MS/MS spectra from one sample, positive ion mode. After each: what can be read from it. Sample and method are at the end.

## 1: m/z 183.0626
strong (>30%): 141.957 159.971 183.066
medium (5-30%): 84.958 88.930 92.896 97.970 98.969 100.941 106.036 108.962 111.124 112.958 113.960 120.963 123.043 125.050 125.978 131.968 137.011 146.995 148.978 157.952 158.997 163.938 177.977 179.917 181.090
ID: Reads as inorganic or metal-containing ion. A better scan would help confirm this. tR 3.2 min.

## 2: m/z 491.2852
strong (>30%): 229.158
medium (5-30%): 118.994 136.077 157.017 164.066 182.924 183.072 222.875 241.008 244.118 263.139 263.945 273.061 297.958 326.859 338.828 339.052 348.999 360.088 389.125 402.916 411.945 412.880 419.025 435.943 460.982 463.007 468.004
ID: Tentative composition C25H39N4O6+. Much of the strong signal is not assigned to this ion. tR 3.2 min.

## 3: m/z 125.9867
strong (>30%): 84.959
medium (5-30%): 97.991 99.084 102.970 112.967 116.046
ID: Tentative composition C3H6Cl2N+. A better scan would help confirm this. tR 3.2 min.

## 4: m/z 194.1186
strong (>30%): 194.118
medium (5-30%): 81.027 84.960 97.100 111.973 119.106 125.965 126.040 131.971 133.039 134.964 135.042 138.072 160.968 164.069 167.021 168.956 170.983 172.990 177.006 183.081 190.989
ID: Tentative composition C11H16NO2+. A better scan would help confirm this. tR 3.3 min.

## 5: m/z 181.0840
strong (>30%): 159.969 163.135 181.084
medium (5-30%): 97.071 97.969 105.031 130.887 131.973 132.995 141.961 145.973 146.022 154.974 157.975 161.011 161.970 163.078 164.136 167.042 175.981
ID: Reads as inorganic or metal-containing ion. A better scan would help confirm this. tR 3.4 min.

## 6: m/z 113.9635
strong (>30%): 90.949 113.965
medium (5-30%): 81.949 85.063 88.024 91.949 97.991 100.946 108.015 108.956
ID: Reads as iron adduct ion (FeC2H4NO+). A better scan would help confirm this. tR 3.6 min.

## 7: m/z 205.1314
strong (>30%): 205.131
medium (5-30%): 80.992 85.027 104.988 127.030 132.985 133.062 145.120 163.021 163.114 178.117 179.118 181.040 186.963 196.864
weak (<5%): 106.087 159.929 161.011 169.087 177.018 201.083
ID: The ion is C10H18N2NaO+. A better scan would help confirm this. tR 3.8 min.

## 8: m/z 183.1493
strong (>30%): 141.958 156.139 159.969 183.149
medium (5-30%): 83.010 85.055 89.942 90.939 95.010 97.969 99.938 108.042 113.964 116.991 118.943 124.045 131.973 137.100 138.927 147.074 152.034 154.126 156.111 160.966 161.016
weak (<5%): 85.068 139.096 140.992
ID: C10H19N2O+; most likely C10H18N2O as [M+H]+. No structure assigned. tR 3.8 min.

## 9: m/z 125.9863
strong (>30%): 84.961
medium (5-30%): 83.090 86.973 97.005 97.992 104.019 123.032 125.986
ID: Reads as inorganic or metal-containing ion. A better scan would help confirm this. tR 3.8 min.

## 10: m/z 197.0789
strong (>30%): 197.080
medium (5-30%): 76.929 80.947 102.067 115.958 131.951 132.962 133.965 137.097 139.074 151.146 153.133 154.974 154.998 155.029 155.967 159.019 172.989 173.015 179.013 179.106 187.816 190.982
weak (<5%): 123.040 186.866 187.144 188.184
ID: The ion is C8H14NaO4+. Another ion of the same compound would help confirm this. tR 3.9 min.

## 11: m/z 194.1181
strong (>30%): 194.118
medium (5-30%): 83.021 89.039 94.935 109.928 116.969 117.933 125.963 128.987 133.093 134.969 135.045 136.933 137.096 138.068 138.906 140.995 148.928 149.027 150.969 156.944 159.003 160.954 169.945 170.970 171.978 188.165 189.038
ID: Tentative composition C11H16NO2+. tR 4.0 min.

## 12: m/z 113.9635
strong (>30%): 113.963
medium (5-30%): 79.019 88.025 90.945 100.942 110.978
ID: Reads as iron adduct ion (FeC2H4NO+). A better scan would help confirm this. tR 4.1 min.

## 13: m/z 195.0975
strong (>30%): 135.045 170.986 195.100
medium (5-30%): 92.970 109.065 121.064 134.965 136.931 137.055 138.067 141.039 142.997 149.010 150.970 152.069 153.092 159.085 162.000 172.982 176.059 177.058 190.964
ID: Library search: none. Formula: undetermined. tR 4.1 min.

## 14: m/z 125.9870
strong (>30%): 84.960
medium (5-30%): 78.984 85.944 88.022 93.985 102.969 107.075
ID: Reads as inorganic or metal-containing ion. tR 4.4 min.

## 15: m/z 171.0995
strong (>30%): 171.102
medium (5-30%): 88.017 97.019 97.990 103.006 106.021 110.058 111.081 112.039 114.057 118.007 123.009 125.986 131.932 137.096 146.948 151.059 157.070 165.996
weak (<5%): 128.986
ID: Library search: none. Formula: undetermined. tR 4.4 min.

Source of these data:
Acquired on: maXis 4G
Run type: blank
Title: Nobel twin study blood plasma
